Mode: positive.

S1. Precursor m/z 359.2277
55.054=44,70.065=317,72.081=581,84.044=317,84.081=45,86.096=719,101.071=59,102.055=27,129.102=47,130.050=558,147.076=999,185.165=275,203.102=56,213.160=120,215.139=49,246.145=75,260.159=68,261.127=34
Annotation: C16H31N4O5+; most likely C16H30N4O5 as [M+H]+. No structure assigned. Likely class: Polypeptides. Retention 2.2 min.
Structure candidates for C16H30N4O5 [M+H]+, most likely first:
  Val-Leu-Gln, CC(C)CC(NC(=O)C(N)C(C)C)C(=O)NC(CCC(N)=O)C(=O)O: 21%
  Val-Ile-Gln, CCC(C)C(NC(=O)C(N)C(C)C)C(=O)NC(CCC(N)=O)C(=O)O: 12%
  other: 67%
Annotated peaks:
  55.054 C4H7+
  70.065 C4H8N+
  72.081 C4H10N+
  84.044 C4H6NO+
  84.081 C5H10N+
  86.096 C5H12N+
  101.071 C4H9N2O+
  129.102 C6H13N2O+
  130.050 C5H8NO3+
  147.076 C5H11N2O3+
  185.165 C10H21N2O+ loss of C6H10N2O4
  203.102 C8H15N2O4+ loss of C8H16N2O
  213.160 C11H21N2O2+ loss of C5H10N2O3
  215.139 C10H19N2O3+ loss of C6H12N2O2
  246.145 C10H20N3O4+ loss of C6H11NO

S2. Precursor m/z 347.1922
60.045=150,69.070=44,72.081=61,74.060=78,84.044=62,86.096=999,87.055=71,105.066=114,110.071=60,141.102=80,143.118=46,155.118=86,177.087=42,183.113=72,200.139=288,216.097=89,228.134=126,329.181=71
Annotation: Tentatively Ser-Gln-Ile, CCC(C)C(NC(=O)C(CCC(N)=O)NC(=O)C(N)CO)C(=O)O or a related isomer (C14H26N4O6, [M+H]+). Likely class: Carboxylic acids and derivatives. This scan alone may not settle the call. Retention 2.2 min.
Structure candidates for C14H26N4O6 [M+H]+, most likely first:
  Ser-Gln-Ile, CCC(C)C(NC(=O)C(CCC(N)=O)NC(=O)C(N)CO)C(=O)O: 11%
  Ser-Gln-Leu, CC(C)CC(NC(=O)C(CCC(N)=O)NC(=O)C(N)CO)C(=O)O: 8%
  other: 81%
Annotated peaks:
  60.045 C2H6NO+
  69.070 C5H9+
  72.081 C4H10N+
  74.060 C3H8NO+
  84.044 C4H6NO+
  86.096 C5H12N+
  87.055 C3H7N2O+
  105.066 C3H9N2O2+
  110.071 C5H8N3+
  141.102 C7H13N2O+
  143.118 C7H15N2O+
  155.118 C8H15N2O+ loss of C6H12N2O5
  177.087 C6H13N2O4+ loss of C8H14N2O2
  183.113 C9H15N2O2+ loss of C5H12N2O4
  200.139 C9H18N3O2+ loss of C5H9NO4
  216.097 C8H14N3O4+ loss of C6H13NO2
  228.134 C10H18N3O3+ loss of C4H9NO3
  329.181 C14H25N4O5+ loss of H2O

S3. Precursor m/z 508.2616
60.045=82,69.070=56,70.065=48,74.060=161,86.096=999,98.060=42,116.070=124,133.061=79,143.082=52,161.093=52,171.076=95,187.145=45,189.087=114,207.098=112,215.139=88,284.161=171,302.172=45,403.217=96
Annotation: C20H38N5O10+; most likely C20H37N5O10 as [M+H]+. No structure assigned. Retention 2.3 min.
Annotated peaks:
  60.045 C2H6NO+
  69.070 C5H9+
  70.065 C4H8N+
  74.060 C3H8NO+
  86.096 C5H12N+
  98.060 C5H8NO+
  116.070 C5H10NO2+
  133.061 C4H9N2O3+
  143.082 C6H11N2O2+
  161.093 C6H13N2O3+
  171.076 C7H11N2O3+
  187.145 C9H19N2O2+
  189.087 C7H13N2O4+
  207.098 C7H15N2O5+
  215.139 C10H19N2O3+
  284.161 C13H22N3O4+

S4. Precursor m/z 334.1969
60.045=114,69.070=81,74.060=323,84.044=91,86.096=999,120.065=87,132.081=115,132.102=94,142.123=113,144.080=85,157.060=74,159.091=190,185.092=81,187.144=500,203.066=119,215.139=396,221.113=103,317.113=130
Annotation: C14H28N3O6+; most likely C14H27N3O6 as [M+H]+. No structure assigned. Retention 2.2 min.
Structure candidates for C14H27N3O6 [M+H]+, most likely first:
  Ile-Thr-Thr, CCC(C)C(N)C(=O)NC(C(=O)NC(C(=O)O)C(C)O)C(C)O: 18%
  other: 82%
Annotated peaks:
  60.045 C2H6NO+
  69.070 C5H9+
  74.060 C3H8NO+
  84.044 C4H6NO+
  86.096 C5H12N+
  120.065 C4H10NO3+
  132.081 C9H10N+
  132.102 C6H14NO2+
  142.123 C8H16NO+ loss of C6H12N2O5
  144.080 C10H10N+ loss of C4H18N2O6
  157.060 C6H9N2O3+ loss of C8H19NO3
  159.091 C10H11N2+ loss of C4H17NO6
  185.092 C8H13N2O3+ loss of C6H15NO3
  187.144 C9H19N2O2+ loss of C5H9NO4
  203.066 C7H11N2O5+ loss of C7H17NO
  215.139 C10H19N2O3+ loss of C4H9NO3
  221.113 C8H17N2O5+ loss of C6H11NO

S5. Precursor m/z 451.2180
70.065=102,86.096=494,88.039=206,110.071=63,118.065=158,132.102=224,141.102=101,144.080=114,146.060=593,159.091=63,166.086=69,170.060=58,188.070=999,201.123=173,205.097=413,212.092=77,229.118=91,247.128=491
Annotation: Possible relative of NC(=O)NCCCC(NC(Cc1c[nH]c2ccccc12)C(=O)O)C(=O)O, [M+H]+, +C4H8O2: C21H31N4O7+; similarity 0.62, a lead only. Ranked ion formulas (unconfirmed): C21H31N4O7+ 0.47. Low-mass fragments fit 159.091 C10H11N2+, 144.080 C10H10N+, 141.102 C7H13N2O+, 132.102 C6H14NO2+, 118.065 C8H8N+, 110.071 C5H8N3+, 88.039 C3H6NO2+, 86.096 C5H12N+, 70.065 C4H8N+. Possible markers: 86.096 (leucine or isoleucine immonium). Retention 2.5 min.

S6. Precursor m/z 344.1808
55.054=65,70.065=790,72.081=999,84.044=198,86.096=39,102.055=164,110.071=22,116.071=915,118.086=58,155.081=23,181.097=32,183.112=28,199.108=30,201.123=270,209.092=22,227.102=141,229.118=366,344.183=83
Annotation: C15H26N3O6+; most likely C15H25N3O6 as [M+H]+. No structure assigned. Likely class: Carboxylic acids and derivatives. Retention 2.3 min.
Annotated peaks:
  55.054 C4H7+
  70.065 C4H8N+
  72.081 C4H10N+
  84.044 C4H6NO+
  102.055 C4H8NO2+
  116.071 C5H10NO2+
  118.086 C5H12NO2+
  201.123 C9H17N2O3+ loss of C6H9NO3
  227.102 C10H15N2O4+ loss of C5H11NO2
  229.118 C10H17N2O4+ loss of C5H9NO2
  344.183 C15H26N3O6+ precursor

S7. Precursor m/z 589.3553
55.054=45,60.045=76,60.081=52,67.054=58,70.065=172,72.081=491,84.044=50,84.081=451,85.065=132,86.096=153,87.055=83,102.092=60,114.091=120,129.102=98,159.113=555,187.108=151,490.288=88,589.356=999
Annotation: Ion formula probably C26H49N6O9+. Another ion of the same compound would help confirm this. Retention 2.3 min.
Annotated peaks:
  55.054 C4H7+
  60.045 C2H6NO+
  60.081 C3H10N+
  67.054 C5H7+
  70.065 C4H8N+
  72.081 C4H10N+
  84.044 C4H6NO+
  84.081 C5H10N+
  85.065 C5H9O+
  86.096 C5H12N+
  87.055 C3H7N2O+
  102.092 C5H12NO+
  114.091 C6H12NO+
  129.102 C6H13N2O+
  159.113 C7H15N2O2+
  187.108 C8H15N2O3+
  490.288 C21H40N5O8+ loss of C5H9NO
  589.356 C26H49N6O9+ precursor

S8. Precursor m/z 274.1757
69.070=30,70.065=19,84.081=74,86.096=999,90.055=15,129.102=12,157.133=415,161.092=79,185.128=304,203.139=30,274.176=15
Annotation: C12H24N3O4+; most likely C12H23N3O4 as [M+H]+. No structure assigned. Likely class: Polypeptides. Retention 2.5 min.
Structure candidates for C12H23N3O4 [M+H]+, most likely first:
  Ile-Ala-Ala, CCC(C)C(N)C(=O)NC(C)C(=O)NC(C)C(=O)O: 13%
  Leu-Ala-Ala, CC(C)CC(N)C(=O)NC(C)C(=O)NC(C)C(=O)O: 7%
  Ala-Ile-Ala, CCC(C)C(NC(=O)C(C)N)C(=O)NC(C)C(=O)O: 5%
  Ala-Leu-Ala, CC(C)CC(NC(=O)C(C)N)C(=O)NC(C)C(=O)O: 3%
  other: 72%
Annotated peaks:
  84.081 C5H10N+ loss of C7H14N2O4
  86.096 C5H12N+ loss of C7H12N2O4
  157.133 C8H17N2O+ loss of C4H7NO3
  161.092 C6H13N2O3+ loss of C6H11NO
  185.128 C9H17N2O2+ loss of C3H7NO2
  274.176 C12H24N3O4+ precursor

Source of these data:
Sample origin: Mus musculus
Acquired on: Q Exactive
Study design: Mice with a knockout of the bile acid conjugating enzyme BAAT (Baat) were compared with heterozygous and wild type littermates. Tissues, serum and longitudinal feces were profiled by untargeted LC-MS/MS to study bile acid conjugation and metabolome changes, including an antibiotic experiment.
Material: duodenum
Genotype: wild type
Extract: 70% methanol
Study: BAAT knockout mouse metabolome
